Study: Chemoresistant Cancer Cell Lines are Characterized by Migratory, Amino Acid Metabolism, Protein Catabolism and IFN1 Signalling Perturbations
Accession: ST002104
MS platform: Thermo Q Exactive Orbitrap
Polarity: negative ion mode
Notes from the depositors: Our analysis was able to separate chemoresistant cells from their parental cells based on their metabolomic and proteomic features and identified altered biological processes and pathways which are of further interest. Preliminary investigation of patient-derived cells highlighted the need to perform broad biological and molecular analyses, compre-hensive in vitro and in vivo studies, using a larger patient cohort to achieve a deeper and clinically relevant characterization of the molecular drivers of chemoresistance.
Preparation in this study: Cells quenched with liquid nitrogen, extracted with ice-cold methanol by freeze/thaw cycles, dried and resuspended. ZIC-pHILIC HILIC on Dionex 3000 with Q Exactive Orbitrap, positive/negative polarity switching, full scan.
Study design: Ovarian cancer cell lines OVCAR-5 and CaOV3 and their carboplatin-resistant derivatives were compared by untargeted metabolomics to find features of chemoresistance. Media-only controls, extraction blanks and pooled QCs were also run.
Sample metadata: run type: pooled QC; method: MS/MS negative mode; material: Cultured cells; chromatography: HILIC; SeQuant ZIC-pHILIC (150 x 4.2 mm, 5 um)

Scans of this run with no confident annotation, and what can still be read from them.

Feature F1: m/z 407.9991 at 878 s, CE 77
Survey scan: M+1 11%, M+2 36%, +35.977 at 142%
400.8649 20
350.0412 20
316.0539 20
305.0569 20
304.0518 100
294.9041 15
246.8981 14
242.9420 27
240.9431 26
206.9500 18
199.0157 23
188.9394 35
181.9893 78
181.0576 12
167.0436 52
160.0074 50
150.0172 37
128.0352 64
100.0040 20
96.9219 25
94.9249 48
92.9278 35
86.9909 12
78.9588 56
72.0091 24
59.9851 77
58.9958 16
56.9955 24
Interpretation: Formula: undetermined. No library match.

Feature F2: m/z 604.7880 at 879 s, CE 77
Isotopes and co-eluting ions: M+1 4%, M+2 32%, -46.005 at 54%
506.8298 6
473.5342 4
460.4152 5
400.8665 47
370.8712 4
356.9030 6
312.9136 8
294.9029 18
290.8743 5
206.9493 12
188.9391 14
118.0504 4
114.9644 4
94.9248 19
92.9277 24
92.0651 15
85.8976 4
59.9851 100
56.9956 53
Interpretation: Likely inorganic or metal-containing ion. Confidence 0.65.

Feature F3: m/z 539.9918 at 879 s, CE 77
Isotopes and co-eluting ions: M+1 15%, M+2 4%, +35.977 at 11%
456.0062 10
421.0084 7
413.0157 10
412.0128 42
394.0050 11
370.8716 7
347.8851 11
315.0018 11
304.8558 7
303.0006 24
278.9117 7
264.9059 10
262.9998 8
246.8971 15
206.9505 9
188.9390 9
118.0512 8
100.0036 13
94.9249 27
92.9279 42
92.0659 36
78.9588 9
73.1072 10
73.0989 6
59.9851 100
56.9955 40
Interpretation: Formula: undetermined. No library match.

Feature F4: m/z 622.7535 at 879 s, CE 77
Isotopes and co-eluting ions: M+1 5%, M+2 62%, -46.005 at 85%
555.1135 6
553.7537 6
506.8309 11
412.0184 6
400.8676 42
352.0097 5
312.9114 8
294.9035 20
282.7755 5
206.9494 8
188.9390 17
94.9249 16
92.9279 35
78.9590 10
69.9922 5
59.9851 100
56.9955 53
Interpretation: Likely inorganic or metal-containing ion. Confidence 0.65.

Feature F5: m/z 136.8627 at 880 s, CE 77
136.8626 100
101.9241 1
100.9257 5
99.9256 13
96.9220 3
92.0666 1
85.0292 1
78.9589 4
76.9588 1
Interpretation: Likely inorganic or metal-containing ion. Confidence 0.80.

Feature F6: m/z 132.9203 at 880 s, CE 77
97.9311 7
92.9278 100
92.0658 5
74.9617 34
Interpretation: Reads as salt cluster ion (HOCl2Na2-). Confidence 0.93. The spectrum may be mixed.

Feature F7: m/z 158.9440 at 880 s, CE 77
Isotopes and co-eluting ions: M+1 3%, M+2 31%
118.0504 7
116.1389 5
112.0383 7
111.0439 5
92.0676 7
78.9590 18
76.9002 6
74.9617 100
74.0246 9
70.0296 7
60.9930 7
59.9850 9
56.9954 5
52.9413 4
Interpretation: Likely inorganic or metal-containing ion. Confidence 0.80.

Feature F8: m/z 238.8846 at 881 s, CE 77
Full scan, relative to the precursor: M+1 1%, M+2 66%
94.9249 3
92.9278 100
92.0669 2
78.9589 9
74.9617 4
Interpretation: Likely inorganic or metal-containing ion. Confidence 0.80.

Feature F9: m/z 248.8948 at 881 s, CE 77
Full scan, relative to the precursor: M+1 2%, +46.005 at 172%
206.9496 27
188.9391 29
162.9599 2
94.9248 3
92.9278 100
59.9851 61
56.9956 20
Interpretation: Likely inorganic or metal-containing ion. Confidence 0.80.

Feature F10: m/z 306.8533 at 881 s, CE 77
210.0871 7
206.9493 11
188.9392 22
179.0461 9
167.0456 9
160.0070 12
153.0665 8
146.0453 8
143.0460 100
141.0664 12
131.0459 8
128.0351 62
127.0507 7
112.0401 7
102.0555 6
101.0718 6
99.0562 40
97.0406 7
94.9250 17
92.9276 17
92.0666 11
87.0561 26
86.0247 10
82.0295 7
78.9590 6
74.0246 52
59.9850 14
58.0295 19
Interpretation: Formula: undetermined. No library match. The spectrum may be mixed.

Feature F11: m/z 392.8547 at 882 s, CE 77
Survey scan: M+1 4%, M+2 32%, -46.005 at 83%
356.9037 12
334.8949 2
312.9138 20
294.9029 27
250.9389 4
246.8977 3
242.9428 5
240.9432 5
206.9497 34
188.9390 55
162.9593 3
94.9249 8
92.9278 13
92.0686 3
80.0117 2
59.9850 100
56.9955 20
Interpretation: Likely inorganic or metal-containing ion. Confidence 0.80.

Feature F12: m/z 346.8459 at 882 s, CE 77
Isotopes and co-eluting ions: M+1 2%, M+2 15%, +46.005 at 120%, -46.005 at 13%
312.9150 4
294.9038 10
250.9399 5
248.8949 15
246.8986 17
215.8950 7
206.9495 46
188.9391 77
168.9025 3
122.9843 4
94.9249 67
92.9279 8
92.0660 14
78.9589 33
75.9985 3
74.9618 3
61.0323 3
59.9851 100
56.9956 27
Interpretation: Likely inorganic or metal-containing ion. Confidence 0.80.

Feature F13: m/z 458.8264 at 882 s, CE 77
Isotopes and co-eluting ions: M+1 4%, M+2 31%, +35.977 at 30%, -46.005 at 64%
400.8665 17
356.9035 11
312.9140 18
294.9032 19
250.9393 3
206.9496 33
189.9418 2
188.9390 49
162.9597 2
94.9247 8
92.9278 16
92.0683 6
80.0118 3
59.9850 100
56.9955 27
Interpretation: Likely inorganic or metal-containing ion. Confidence 0.80.

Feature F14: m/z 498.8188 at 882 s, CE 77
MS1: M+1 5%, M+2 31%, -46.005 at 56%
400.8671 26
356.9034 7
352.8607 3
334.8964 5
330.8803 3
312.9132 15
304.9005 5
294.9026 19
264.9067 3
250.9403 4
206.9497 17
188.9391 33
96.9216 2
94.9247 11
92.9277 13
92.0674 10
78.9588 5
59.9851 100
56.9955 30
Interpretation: Likely inorganic or metal-containing ion. Confidence 0.80.

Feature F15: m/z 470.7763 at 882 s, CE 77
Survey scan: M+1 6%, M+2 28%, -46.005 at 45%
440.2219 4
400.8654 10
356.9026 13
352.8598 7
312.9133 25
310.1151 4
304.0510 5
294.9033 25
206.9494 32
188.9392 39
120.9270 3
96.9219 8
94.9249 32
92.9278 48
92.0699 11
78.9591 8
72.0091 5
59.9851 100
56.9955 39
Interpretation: Likely inorganic or metal-containing ion. Confidence 0.80.

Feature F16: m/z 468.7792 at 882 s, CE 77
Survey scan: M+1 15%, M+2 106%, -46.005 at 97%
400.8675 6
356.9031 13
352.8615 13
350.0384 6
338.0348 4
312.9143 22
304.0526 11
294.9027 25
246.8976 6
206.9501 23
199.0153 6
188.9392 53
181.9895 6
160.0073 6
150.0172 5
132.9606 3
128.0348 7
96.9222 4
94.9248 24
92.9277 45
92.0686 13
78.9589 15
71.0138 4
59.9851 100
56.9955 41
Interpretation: Likely inorganic or metal-containing ion. Confidence 0.80.

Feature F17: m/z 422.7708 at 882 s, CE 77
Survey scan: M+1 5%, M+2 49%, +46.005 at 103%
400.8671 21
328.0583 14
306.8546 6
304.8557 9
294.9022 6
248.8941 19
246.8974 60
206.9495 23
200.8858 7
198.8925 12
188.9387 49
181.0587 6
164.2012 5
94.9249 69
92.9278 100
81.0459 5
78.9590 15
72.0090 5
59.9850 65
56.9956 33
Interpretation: Likely inorganic or metal-containing ion. Confidence 0.80.

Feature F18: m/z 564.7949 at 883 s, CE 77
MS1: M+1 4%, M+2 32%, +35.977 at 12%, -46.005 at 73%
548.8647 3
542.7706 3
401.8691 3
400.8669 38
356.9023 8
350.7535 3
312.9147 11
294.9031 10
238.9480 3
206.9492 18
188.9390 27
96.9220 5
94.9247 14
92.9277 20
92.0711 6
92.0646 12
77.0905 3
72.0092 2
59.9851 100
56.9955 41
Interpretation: Likely inorganic or metal-containing ion. Confidence 0.80.

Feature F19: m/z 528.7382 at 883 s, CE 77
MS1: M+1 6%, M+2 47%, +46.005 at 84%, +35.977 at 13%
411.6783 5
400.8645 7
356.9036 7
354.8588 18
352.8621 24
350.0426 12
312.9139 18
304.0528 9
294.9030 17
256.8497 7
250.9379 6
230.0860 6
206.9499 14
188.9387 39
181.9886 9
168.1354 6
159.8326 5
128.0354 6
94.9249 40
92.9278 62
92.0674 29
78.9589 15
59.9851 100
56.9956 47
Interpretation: Likely inorganic or metal-containing ion. Confidence 0.80.
